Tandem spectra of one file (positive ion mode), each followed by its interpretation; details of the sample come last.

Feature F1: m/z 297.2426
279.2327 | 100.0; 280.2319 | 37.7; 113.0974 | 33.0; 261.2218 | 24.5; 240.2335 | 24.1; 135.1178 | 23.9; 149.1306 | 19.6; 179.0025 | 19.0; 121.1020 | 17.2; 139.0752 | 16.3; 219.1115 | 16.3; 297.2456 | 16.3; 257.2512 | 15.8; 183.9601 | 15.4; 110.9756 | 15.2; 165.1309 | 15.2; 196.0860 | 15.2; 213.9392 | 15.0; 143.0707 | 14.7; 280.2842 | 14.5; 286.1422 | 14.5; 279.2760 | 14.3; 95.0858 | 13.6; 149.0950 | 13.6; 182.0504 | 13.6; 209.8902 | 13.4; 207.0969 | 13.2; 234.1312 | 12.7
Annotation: The ion is C18H33O3+. Some main peaks are unassigned, so the spectrum may be mixed. It comes off at 297 s.

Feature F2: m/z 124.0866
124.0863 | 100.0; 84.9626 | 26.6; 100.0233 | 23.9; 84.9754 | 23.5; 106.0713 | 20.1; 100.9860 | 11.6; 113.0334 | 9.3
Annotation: The ion is C6H10N3+. A better scan would help confirm this. It comes off at 300 s.

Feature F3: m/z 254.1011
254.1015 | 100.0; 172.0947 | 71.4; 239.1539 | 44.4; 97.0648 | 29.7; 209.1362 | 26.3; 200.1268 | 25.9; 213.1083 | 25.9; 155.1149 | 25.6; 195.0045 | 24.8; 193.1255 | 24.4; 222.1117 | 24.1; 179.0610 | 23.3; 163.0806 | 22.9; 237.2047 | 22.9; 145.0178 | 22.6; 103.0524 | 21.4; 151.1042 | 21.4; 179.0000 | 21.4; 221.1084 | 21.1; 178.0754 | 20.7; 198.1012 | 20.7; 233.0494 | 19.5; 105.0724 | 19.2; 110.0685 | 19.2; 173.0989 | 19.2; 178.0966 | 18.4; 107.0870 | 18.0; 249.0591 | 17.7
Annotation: Tentative composition C10H17NNaO5+. A better scan would help confirm this. Some main peaks are unassigned, so the spectrum may be mixed. It comes off at 287 s.

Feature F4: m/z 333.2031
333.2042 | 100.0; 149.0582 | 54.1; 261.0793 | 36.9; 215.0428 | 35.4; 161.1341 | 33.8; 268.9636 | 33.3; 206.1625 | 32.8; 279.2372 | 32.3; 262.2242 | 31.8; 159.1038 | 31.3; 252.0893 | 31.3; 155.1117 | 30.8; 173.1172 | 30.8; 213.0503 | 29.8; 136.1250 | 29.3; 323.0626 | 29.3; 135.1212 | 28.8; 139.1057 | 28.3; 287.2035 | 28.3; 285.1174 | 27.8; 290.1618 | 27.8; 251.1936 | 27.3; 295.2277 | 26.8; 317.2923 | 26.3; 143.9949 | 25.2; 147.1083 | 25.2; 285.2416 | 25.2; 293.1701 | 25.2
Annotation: The ion is C18H30NaO4+. This ion alone may not settle the call. Some main peaks are unassigned, so the spectrum may be mixed. It comes off at 306 s.

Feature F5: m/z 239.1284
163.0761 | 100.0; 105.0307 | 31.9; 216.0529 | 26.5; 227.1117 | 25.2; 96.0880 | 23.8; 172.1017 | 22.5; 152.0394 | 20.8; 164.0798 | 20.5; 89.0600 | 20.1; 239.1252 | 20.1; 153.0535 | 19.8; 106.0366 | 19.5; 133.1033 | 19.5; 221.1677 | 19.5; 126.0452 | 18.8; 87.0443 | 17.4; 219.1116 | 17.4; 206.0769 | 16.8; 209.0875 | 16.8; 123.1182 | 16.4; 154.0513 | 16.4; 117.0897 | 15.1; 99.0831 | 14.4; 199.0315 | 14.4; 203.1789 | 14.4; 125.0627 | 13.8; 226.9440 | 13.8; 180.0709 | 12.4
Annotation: Tentative composition C13H19O4+. Some main peaks are unassigned, so the spectrum may be mixed. It comes off at 293 s.

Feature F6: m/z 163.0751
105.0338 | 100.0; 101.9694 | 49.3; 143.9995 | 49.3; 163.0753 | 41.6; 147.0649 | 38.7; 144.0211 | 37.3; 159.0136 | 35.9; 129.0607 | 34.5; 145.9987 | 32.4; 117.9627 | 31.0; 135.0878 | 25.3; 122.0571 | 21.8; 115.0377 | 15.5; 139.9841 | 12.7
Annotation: Tentative composition C10H11O2+. A better scan would help confirm this. Some main peaks are unassigned, so the spectrum may be mixed. It comes off at 290 s.

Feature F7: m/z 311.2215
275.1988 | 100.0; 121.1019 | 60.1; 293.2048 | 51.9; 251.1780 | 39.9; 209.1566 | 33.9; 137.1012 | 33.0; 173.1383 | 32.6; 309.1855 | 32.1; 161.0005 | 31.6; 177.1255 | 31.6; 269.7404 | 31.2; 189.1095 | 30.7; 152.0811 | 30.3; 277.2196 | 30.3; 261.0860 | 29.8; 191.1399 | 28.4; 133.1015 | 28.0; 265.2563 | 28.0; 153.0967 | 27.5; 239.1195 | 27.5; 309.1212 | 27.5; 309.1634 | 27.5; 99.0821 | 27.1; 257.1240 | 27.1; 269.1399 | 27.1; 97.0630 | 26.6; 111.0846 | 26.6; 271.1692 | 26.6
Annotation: Tentative composition C18H31O4+. Some main peaks are unassigned, so the spectrum may be mixed. It comes off at 304 s.

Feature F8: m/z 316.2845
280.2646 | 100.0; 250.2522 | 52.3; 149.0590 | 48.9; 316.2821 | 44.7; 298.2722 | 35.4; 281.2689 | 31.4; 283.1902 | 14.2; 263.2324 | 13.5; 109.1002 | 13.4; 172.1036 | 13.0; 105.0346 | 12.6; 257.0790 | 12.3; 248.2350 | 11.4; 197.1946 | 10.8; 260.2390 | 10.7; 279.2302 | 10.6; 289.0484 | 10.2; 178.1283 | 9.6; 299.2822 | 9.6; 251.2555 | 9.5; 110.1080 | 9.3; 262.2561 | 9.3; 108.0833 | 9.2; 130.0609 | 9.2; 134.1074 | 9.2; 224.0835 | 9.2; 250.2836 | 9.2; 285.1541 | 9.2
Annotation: Tentative composition C18H38NO3+. It comes off at 298 s.
Assigned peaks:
109.1002 C8H13+
250.2522 C17H32N+ (CH6O3 lost)
280.2646 C18H34NO+ (2 H2O lost)
298.2722 C18H36NO2+ (H2O lost)
316.2821 C18H38NO3+ (precursor)

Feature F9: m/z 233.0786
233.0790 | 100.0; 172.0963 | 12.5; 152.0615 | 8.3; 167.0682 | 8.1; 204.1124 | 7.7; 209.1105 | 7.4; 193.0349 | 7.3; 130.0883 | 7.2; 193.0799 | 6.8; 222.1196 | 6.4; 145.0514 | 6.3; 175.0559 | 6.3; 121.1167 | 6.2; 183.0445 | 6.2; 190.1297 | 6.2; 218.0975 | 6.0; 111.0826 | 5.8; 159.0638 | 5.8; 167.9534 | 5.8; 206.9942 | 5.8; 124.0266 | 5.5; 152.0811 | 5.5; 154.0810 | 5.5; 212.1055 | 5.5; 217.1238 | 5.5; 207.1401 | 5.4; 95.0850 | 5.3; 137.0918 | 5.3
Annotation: Tentative composition C11H14NaO4+. This ion alone may not settle the call. It comes off at 303 s.

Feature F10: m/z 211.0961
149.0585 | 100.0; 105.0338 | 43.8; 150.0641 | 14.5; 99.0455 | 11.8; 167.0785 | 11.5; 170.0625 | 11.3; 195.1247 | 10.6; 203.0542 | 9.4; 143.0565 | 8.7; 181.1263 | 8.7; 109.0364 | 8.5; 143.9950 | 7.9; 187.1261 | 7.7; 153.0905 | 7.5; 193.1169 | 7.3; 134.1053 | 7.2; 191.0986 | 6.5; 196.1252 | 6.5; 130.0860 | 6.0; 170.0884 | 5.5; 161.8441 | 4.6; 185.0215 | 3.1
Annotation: [M+H]+ of C11H14O4; best candidate, uncertain: 2-(2-Hydroxyethoxy)ethyl benzoate, O=C(OCCOCCO)c1ccccc1. It comes off at 304 s.
Chance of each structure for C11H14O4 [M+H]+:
0.58 2-(2-Hydroxyethoxy)ethyl benzoate, O=C(OCCOCCO)c1ccccc1
0.42 not listed
Assigned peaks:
99.0455 C5H7O2+
105.0338 C7H5O+
149.0585 C9H9O2+ (C2H6O2 lost)
153.0905 C9H13O2+ (C2H2O2 lost)

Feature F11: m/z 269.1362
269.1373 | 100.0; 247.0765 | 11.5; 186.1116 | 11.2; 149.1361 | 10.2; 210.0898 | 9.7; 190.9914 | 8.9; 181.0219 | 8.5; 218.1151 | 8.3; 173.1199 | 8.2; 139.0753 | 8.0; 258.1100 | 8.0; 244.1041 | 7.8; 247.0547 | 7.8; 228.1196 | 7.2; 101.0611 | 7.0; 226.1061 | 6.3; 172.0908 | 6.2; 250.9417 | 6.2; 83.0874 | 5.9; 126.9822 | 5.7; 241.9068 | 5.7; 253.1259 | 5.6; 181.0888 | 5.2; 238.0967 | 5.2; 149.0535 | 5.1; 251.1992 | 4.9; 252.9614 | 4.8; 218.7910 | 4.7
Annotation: Tentative composition C12H22NaO5+. This ion alone may not settle the call. It comes off at 291 s.

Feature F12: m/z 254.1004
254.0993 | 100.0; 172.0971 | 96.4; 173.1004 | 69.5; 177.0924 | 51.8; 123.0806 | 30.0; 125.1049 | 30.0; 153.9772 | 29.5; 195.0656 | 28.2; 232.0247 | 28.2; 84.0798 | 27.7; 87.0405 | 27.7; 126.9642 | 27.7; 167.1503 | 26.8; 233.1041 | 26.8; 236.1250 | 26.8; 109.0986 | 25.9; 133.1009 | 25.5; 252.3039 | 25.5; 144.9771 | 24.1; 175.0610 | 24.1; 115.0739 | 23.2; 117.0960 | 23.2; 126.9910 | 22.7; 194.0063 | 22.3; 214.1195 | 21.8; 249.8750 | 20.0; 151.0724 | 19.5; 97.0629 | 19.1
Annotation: Tentative composition C10H17NNaO5+. A better scan would help confirm this. It comes off at 288 s.

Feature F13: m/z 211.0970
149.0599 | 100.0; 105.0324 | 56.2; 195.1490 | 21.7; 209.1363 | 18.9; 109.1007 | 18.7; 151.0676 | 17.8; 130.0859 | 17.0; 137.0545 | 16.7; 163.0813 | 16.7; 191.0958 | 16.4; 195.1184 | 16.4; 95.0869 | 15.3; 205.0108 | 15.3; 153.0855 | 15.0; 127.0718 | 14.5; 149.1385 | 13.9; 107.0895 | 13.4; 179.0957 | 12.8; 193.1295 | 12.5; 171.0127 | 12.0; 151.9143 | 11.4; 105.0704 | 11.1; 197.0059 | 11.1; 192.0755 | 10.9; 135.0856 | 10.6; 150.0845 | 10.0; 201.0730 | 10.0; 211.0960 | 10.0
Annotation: C11H15O4+; most likely C11H14O4 as [M+H]+. No structure assigned. Some main peaks are unassigned, so the spectrum may be mixed. It comes off at 295 s.

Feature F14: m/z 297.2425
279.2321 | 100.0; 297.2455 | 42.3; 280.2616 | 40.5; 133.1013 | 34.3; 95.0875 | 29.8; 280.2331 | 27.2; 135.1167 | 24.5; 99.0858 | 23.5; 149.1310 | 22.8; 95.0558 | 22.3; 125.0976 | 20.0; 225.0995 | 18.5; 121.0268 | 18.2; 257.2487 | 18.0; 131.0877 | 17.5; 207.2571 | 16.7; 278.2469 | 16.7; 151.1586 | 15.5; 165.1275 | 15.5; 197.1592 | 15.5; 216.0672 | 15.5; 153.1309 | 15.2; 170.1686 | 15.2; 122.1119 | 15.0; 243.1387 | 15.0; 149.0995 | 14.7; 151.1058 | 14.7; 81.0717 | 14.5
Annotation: The ion is C18H33O3+. Some main peaks are unassigned, so the spectrum may be mixed. It comes off at 298 s.

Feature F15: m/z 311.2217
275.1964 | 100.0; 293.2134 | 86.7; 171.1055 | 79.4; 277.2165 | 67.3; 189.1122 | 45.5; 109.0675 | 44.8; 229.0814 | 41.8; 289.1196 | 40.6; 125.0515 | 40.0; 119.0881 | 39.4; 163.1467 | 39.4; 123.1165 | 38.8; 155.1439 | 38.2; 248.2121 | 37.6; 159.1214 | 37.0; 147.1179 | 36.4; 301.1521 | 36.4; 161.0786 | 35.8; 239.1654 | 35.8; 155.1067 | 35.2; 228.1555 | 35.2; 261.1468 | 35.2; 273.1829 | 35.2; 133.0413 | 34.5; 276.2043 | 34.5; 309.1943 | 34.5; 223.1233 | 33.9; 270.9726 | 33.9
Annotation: Tentative composition C18H31O4+. Some main peaks are unassigned, so the spectrum may be mixed. It comes off at 305 s.

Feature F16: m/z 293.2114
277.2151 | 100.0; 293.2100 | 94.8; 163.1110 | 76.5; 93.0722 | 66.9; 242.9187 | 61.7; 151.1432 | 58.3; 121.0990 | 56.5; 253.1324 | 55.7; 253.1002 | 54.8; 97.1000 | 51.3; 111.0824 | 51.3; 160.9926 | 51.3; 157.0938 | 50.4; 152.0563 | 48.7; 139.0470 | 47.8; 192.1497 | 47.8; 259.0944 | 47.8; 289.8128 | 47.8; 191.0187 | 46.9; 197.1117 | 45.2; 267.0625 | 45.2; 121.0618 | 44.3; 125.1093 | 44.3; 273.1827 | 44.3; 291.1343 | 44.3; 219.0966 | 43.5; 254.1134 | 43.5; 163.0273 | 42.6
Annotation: Tentative composition C18H29O3+. Some main peaks are unassigned, so the spectrum may be mixed. It comes off at 301 s.

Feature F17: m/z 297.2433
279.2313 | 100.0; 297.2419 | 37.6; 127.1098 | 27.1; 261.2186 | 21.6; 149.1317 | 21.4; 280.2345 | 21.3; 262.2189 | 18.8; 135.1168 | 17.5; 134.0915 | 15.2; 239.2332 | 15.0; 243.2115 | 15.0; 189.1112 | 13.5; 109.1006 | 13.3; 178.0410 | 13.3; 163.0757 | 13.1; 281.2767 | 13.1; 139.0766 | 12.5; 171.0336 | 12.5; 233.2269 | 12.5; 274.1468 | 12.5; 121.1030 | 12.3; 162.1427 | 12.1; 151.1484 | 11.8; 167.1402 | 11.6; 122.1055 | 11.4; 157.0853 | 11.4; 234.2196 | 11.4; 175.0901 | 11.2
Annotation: The ion is C18H33O3+. It comes off at 304 s.

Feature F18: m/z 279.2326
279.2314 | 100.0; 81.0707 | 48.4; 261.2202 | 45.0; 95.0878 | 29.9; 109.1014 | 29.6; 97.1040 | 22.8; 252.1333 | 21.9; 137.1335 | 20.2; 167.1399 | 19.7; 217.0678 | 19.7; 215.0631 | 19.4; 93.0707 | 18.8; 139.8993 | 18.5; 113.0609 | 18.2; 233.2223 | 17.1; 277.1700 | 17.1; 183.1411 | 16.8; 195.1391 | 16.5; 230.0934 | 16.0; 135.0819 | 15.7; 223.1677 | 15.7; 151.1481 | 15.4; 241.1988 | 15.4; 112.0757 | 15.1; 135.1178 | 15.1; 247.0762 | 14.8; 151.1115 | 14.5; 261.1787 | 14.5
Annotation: The ion is C18H31O2+. Some main peaks are unassigned, so the spectrum may be mixed. It comes off at 298 s.

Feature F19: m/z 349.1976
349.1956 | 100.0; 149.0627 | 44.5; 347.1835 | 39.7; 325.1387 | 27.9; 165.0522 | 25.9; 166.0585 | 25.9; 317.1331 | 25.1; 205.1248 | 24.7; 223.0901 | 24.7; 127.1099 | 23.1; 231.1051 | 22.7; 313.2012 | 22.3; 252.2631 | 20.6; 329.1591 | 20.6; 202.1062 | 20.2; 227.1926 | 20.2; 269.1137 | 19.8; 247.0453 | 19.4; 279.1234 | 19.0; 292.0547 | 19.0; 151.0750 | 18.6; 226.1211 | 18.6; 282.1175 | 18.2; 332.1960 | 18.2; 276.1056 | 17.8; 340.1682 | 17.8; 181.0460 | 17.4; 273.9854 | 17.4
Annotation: Tentative composition C18H30NaO5+. This ion alone may not settle the call. Some main peaks are unassigned, so the spectrum may be mixed. It comes off at 293 s.

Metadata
Source: Homo sapiens
MS platform: maXis (Bruker Daltonics maXis series)
Preparation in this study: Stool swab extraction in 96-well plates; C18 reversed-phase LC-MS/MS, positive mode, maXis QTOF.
Material: human stool
Project: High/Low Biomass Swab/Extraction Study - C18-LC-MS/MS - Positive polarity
